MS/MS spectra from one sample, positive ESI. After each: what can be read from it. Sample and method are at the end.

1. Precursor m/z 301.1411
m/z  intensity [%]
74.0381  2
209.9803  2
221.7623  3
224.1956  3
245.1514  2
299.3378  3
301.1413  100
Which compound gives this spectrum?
Composition C16H22NaO4+; not identified further. Another ion of the same compound would help confirm this.

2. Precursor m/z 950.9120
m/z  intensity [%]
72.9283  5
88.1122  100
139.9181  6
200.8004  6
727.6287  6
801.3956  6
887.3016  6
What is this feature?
Best ion formula, uncertain: C60H120NO6+.

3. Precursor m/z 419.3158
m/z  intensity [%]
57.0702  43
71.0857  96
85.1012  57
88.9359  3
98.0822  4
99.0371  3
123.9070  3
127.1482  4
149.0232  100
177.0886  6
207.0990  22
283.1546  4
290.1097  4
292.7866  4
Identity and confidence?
Fragments with one fitting formula: 85.1012 C6H13+, 71.0857 C5H11+, 57.0702 C4H9+. Candidate ion formulas, none certain: C26H43O4+ (score 0.81, explains 62%). If right, neutral C26H42O4, [M+H]+. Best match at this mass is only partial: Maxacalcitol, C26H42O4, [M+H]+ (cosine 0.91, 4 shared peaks).

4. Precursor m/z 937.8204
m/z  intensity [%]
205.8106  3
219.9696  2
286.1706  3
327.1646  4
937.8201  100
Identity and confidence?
Composition C59H110NaO6+; not identified further. Another ion of the same compound would help confirm this.

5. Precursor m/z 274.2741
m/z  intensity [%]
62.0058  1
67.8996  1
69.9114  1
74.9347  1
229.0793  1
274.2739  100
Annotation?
Best ion formula, uncertain: C16H36NO2+.

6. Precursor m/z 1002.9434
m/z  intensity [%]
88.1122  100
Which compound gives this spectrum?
Best ion formula, uncertain: C64H124NO6+.

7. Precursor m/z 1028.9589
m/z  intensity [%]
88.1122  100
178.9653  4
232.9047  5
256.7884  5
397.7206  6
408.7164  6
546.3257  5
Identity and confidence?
Best ion formula, uncertain: C66H126NO6+.

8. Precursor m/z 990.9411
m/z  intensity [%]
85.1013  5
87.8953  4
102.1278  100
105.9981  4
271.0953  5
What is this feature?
Best ion formula, uncertain: C63H124NO6+.

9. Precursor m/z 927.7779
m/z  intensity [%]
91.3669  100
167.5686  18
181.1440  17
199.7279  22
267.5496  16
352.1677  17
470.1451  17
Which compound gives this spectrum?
Composition C57H108KO6+; not identified further. Another ion of the same compound would help confirm this. Much of the strong signal is not assigned to this ion.

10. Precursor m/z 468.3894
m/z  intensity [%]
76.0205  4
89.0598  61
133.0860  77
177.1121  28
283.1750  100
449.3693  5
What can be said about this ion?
C24H54NO7+; most likely C24H50O7 as [M+NH4]+. No structure assigned. Class: Organooxygen compounds.
Possible structures for C24H50O7 [M+NH4]+ (probability): Hexaethylene glycol monododecyl ether, CCCCCCCCCCCCOCCOCCOCCOCCOCCOCCO, p=15%; CCCCCCCCCCC(C)OCCOCCOCCOCCOCCOCCO (in silico), p=5%; CCCCCCCC(CCCC)OCCOCCOCCOCCOCCOCCO, p=4%; other, p=76%

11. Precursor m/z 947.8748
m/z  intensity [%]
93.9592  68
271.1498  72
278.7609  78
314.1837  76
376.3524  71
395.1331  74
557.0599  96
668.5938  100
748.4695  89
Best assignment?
Composition C59H115N2O6+; not identified further. Another ion of the same compound would help confirm this. Much of the strong signal is not assigned to this ion.

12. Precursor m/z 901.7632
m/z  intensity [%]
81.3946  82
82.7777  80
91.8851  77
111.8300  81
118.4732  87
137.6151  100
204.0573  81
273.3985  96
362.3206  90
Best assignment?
Composition C55H106KO6+; not identified further. Another ion of the same compound would help confirm this. Much of the strong signal is not assigned to this ion.

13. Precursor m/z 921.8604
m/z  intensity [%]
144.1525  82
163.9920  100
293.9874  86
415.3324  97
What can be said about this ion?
Composition C57H113N2O6+; not identified further. Another ion of the same compound would help confirm this. Much of the strong signal is not assigned to this ion.

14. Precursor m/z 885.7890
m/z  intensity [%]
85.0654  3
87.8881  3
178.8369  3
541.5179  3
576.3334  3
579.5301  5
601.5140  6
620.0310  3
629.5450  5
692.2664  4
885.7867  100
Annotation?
Best ion formula, uncertain: C55H106NaO6+.

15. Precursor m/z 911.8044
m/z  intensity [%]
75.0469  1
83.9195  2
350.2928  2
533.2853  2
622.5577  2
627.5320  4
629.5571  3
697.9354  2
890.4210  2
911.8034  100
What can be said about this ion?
Composition C57H108NaO6+; not identified further. Another ion of the same compound would help confirm this.

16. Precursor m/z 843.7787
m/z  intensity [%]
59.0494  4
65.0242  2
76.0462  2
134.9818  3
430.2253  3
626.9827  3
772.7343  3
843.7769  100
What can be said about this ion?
Best ion formula, uncertain: C53H104NaO5+. Another ion of the same compound would help confirm this.

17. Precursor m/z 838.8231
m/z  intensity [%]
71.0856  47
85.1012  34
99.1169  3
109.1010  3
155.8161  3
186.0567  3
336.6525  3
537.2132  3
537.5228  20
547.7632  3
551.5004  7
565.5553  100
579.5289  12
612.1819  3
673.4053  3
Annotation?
Best ion formula, uncertain: C53H108NO5+.

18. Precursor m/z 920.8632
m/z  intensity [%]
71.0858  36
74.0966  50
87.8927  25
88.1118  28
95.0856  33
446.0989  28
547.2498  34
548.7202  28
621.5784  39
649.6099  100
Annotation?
Composition C58H114NO6+; not identified further.

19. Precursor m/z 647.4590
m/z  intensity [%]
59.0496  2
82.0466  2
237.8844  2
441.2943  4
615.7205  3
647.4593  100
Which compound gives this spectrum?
Best ion formula, uncertain: C42H64O3P+. This scan alone may not settle the call.

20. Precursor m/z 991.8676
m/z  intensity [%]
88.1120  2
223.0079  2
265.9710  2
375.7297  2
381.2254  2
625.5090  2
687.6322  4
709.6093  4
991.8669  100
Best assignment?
Main product ions: 709.6093 C45H82NaO4+, 381.2254 C19H34NaO6+. Best ion formula, uncertain: C63H116NaO6+.

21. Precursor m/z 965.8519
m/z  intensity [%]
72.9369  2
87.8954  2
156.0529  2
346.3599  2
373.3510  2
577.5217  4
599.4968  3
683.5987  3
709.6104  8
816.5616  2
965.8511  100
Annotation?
Composition C61H114NaO6+; not identified further. Another ion of the same compound would help confirm this.

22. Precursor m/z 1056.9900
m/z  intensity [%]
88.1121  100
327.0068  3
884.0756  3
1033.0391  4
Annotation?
Best ion formula, uncertain: C68H130NO6+.

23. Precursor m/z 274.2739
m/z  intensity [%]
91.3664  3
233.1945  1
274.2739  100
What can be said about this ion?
Best ion formula, uncertain: C16H36NO2+. This scan alone may not settle the call.

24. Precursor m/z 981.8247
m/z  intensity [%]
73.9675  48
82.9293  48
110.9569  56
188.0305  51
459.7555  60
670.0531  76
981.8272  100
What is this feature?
Composition C61H114KO6+; not identified further. Another ion of the same compound would help confirm this. Much of the strong signal is not assigned to this ion.

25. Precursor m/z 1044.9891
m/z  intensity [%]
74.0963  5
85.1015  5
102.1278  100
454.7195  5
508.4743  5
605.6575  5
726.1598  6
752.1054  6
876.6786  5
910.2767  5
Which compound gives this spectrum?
Main product ions: 605.6575 C42H85O+, 508.4743 C32H62NO3+, 85.1015 C6H13+. Best ion formula, uncertain: C67H130NO6+.

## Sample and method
Species: Homo sapiens
Instrument: Thermo Q Exactive Orbitrap
Material: prostate cancer cells
Extract: butanol-methanol 1:1
Genotype: THEM6 knockout 1 (CRISPR)
Strain: 22Rv1
This injection: chromatography: Reversed phase; Acquity CSH C18 (100 x 2.1mm, 1.7um); condition: 22rv1_T6_KO1
Project: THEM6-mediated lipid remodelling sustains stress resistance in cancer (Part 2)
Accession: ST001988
